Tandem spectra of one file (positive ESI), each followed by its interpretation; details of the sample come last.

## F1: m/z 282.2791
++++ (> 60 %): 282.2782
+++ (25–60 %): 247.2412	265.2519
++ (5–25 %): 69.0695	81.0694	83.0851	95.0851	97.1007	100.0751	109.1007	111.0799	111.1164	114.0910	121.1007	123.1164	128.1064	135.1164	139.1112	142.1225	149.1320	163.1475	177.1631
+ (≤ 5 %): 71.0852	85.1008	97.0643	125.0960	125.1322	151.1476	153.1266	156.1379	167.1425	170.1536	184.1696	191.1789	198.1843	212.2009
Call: Tentatively the lipid FA 18:1 amide (C18H35NO, [M+H]+). RT 638 s.
Fragment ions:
- 69.0695: C5H9+
- 71.0852: C5H11+
- 81.0694: C6H9+
- 83.0851: C6H11+
- 85.1008: C6H13+
- 95.0851: C7H11+
- 97.0643: C6H9O+
- 97.1007: C7H13+
- 100.0751: C5H10NO+
- 109.1007: C8H13+
- 111.0799: C7H11O+
- 111.1164: C8H15+
- 114.0910: C6H12NO+
- 121.1007: C9H13+
- 123.1164: C9H15+
- 125.0960: C8H13O+
- 125.1322: C9H17+
- 128.1064: C7H14NO+
- 135.1164: C10H15+
- 139.1112: C9H15O+
- 142.1225: C8H16NO+
- 149.1320: C11H17+
- 151.1476: C11H19+
- 153.1266: C10H17O+
- 156.1379: C9H18NO+
- 167.1425: C11H19O+
- 170.1536: C10H20NO+
- 184.1696: C11H22NO+
- 198.1843: C12H24NO+
- 212.2009: C13H26NO+
- 247.2412: C18H31+
- 265.2519: C18H33O+
- 282.2782: precursor

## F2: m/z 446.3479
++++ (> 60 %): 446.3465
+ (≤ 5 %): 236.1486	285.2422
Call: Best ion formula, uncertain: C24H48NO6+. RT 526 s.
Fragment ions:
- 236.1486: C10H22NO5+
- 285.2422: C17H33O3+
- 446.3465: precursor

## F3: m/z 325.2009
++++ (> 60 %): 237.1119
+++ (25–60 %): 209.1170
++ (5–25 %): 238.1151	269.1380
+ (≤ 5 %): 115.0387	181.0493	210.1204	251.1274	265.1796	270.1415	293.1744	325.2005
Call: Ion C18H29O5+, likely [M+H]+ of C18H28O5; structure open. RT 545 s.
Fragment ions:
- 209.1170: C12H17O3+
- 237.1119: C13H17O4+
- 269.1380: C14H21O5+
- 325.2005: precursor

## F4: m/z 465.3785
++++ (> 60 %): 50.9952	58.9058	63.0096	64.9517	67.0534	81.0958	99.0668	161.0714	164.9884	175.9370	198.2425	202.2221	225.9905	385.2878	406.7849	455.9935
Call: Best ion formula, uncertain: C25H53O7+. This scan alone may not settle the call. RT 619 s.

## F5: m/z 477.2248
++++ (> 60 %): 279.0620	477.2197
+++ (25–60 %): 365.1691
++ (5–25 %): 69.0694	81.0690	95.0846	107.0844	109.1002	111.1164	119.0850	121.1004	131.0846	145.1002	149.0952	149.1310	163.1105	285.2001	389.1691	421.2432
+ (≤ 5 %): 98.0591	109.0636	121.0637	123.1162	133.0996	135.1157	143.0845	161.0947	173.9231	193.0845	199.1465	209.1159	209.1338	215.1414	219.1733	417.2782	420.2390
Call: Low-mass fragments fit 149.0952 C10H13O+, 145.1002 C11H13+, 123.1162 C9H15+, 121.1004 C9H13+, 119.0850 C9H11+, 111.1164 C8H15+, 69.0694 C5H9+. Formula: undetermined. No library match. RT 626 s.

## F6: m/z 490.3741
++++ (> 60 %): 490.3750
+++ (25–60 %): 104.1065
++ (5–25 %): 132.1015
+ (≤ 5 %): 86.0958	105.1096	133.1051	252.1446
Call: [M+H]+ of C26H51NO7; probably LDGCC 16:0, CCCCCCCCCCCCCCCC(=O)OCC(O)COC(OCC[N+](C)(C)C)C(=O)[O-] or a near isomer. RT 554 s.
Fragment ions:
- 104.1065: C5H14NO+
- 132.1015: C6H14NO2+
- 490.3750: precursor
Structure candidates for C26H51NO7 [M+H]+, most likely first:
- LDGCC 16:0, CCCCCCCCCCCCCCCC(=O)OCC(O)COC(OCC[N+](C)(C)C)C(=O)[O-]: 0.84
- other: 0.16

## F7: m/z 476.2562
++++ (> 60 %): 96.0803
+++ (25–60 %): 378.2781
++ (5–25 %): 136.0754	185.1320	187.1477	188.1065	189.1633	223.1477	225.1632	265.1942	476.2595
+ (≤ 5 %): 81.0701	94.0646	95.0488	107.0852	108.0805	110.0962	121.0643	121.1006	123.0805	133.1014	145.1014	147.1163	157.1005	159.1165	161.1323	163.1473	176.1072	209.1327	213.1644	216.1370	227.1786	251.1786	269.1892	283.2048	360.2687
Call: Losses from the precursor: H3PO4 to 378.2781. Low-mass fragments fit 136.0754 C8H10NO+, 96.0803 C6H10N+. Tentative formulas, best first: C26H39NO5P+ (97% of fragment height). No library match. RT 505 s.

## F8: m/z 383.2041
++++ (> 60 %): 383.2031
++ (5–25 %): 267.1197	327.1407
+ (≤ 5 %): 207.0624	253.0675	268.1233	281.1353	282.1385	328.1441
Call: Likely Tributyl citrate, CCCCOC(=O)CC(O)(CC(=O)OCCCC)C(=O)OCCCC (C18H32O7, [M+Na]+). Likely class: Carboxylic acids and derivatives. RT 582 s.
Fragment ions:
- 207.0624: C9H12NaO4+
- 253.0675: C10H14NaO6+
- 267.1197: C12H20NaO5+
- 281.1353: C13H22NaO5+
- 327.1407: C14H24NaO7+
- 383.2031: precursor
Structure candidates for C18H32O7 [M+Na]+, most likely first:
- Tributyl citrate, CCCCOC(=O)CC(O)(CC(=O)OCCCC)C(=O)OCCCC: 0.86
- tris(2-methylpropyl) 2-hydroxypropane-1,2,3-tricarboxylate, CC(C)COC(=O)CC(O)(CC(=O)OCC(C)C)C(=O)OCC(C)C: 0.06
- other: 0.08

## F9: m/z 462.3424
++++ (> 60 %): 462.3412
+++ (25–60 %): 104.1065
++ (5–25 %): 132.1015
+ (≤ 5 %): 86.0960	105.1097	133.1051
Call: [M+H]+ of C24H47NO7; a weak lead is LDGCC 14:0, CCCCCCCCCCCCCC(=O)OCC(O)COC(OCC[N+](C)(C)C)C(=O)[O-] or something close to it. RT 521 s.
Fragment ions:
- 104.1065: C5H14NO+
- 132.1015: C6H14NO2+
- 462.3412: precursor
Structure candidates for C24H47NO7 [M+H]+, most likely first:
- LDGCC 14:0, CCCCCCCCCCCCCC(=O)OCC(O)COC(OCC[N+](C)(C)C)C(=O)[O-]: 0.63
- other: 0.37

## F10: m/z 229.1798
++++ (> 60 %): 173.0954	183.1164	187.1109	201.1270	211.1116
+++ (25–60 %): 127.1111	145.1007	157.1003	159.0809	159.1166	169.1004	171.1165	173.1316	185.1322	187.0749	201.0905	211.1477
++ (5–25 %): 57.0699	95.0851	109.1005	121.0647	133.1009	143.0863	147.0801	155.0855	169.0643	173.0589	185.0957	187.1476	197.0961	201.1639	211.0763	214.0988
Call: Best ion formula, uncertain: C13H25O3+. This spectrum alone may not be enough to confirm it. RT 509 s.

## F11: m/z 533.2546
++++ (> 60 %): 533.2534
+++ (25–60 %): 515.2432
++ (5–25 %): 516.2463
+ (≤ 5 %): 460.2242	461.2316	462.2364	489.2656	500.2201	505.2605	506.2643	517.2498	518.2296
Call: Best ion formula, uncertain: C33H33N4O3+. RT 648 s.
Fragment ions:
- 461.2316: C30H29N4O+
- 515.2432: C33H31N4O2+
- 533.2534: precursor

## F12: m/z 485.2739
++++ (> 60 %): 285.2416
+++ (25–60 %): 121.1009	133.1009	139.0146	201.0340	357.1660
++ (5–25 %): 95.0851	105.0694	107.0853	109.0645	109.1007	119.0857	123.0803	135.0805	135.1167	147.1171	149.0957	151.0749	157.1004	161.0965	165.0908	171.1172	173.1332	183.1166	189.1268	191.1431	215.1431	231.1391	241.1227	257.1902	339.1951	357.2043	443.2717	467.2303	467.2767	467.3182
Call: Low-mass fragments fit 165.0908 C10H13O2+, 157.1004 C12H13+, 151.0749 C9H11O2+, 149.0957 C10H13O+, 135.1167 C10H15+, 133.1009 C10H13+, 123.0803 C8H11O+, 121.1009 C9H13+, 109.1007 C8H13+, 109.0645 C7H9O+, 107.0853 C8H11+, 105.0694 C8H9+, 95.0851 C7H11+. Formula: undetermined. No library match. RT 515 s.

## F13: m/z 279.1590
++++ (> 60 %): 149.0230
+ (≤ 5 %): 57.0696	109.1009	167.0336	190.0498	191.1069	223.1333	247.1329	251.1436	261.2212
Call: [M+H]+ of C16H22O4; a weak lead is Dibutyl phthalate, CCCCOC(=O)c1ccccc1C(=O)OCCCC or something close to it. Likely class: Benzene and substituted derivatives. RT 583 s.
Fragment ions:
- 149.0230: C8H5O3+
- 167.0336: C8H7O4+
Structure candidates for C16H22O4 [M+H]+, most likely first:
- Dibutyl phthalate, CCCCOC(=O)c1ccccc1C(=O)OCCCC: 0.50
- Diisobutyl phthalate, CC(C)COC(=O)c1ccccc1C(=O)OCC(C)C: 0.17
- other: 0.33

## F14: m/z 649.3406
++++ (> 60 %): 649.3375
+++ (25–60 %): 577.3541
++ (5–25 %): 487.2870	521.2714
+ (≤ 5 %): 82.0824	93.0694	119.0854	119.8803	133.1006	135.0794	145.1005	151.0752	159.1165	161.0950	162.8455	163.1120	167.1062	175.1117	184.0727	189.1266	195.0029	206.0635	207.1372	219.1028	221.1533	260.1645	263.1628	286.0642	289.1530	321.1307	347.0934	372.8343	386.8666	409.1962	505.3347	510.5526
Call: Best ion formula, uncertain: C29H54NaO14+. RT 514 s.
Fragment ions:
- 93.0694: C7H9+
- 119.0854: C9H11+
- 133.1006: C10H13+
- 135.0794: C9H11O+
- 145.1005: C11H13+
- 151.0752: C9H11O2+
- 159.1165: C12H15+
- 161.0950: C11H13O+
- 163.1120: C11H15O+
- 167.1062: C10H15O2+
- 175.1117: C12H15O+
- 184.0727: C9H12O4+•
- 189.1266: C13H17O+
- 207.1372: C13H19O2+
- 221.1533: C14H21O2+
- 263.1628: C16H23O3+
- 347.0934: C12H20NaO10+
- 487.2870: C23H44NaO9+
- 505.3347: C26H49O9+
- 577.3541: C27H54NaO11+
- 649.3375: precursor

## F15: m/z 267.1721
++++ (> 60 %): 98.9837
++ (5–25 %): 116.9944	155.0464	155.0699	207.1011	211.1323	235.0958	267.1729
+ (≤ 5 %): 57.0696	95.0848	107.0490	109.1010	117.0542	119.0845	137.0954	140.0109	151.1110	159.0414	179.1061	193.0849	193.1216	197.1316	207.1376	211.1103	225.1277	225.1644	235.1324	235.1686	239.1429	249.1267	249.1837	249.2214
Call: Likely Tributyl phosphate, CCCCOP(=O)(OCCCC)OCCCC (C12H27O4P, [M+H]+). Likely class: Organic phosphoric acids and derivatives. RT 558 s.
Fragment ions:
- 98.9837: H4O4P+
- 155.0464: C4H12O4P+
- 267.1729: precursor
Structure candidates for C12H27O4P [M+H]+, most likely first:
- Tributyl phosphate, CCCCOP(=O)(OCCCC)OCCCC: 0.72
- Triisobutyl phosphate, CC(C)COP(=O)(OCC(C)C)OCC(C)C: 0.06
- tritert-butyl phosphate, CC(C)(C)OP(=O)(OC(C)(C)C)OC(C)(C)C: 0.03
- other: 0.19

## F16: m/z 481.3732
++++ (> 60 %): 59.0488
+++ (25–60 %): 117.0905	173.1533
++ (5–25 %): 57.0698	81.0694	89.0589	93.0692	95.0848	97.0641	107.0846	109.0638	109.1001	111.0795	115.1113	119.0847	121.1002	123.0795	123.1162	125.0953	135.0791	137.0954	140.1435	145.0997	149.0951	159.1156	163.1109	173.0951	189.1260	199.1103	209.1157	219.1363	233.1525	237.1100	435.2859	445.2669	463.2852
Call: Ion C25H53O8+, likely [M+H]+ of C25H52O8; structure open. Likely class: Organooxygen compounds. This scan alone may not settle the call. RT 572 s.
Fragment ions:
- 57.0698: C4H9+
- 59.0488: C3H7O+
- 81.0694: C6H9+
- 89.0589: C4H9O2+
- 93.0692: C7H9+
- 95.0848: C7H11+
- 97.0641: C6H9O+
- 107.0846: C8H11+
- 109.0638: C7H9O+
- 109.1001: C8H13+
- 111.0795: C7H11O+
- 115.1113: C7H15O+
- 117.0905: C6H13O2+
- 119.0847: C9H11+
- 121.1002: C9H13+
- 123.0795: C8H11O+
- 123.1162: C9H15+
- 125.0953: C8H13O+
- 135.0791: C9H11O+
- 137.0954: C9H13O+
- 145.0997: C11H13+
- 149.0951: C10H13O+
- 159.1156: C12H15+
- 163.1109: C11H15O+
- 173.0951: C12H13O+
- 173.1533: C10H21O2+
- 189.1260: C13H17O+
- 199.1103: C14H15O+
- 209.1157: C12H17O3+
- 219.1363: C14H19O2+
- 233.1525: C15H21O2+

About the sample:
Source given for the study: environmental samples
Instrument: LTQ Orbitrap Elite
Latitude and longitude as deposited: 32.58 N, 117.13 W
Site: Imperial Beach
Method: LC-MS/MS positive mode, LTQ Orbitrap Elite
Setting: surf zone
Material: seawater or river water
Extract: PPL solid-phase extraction
Study: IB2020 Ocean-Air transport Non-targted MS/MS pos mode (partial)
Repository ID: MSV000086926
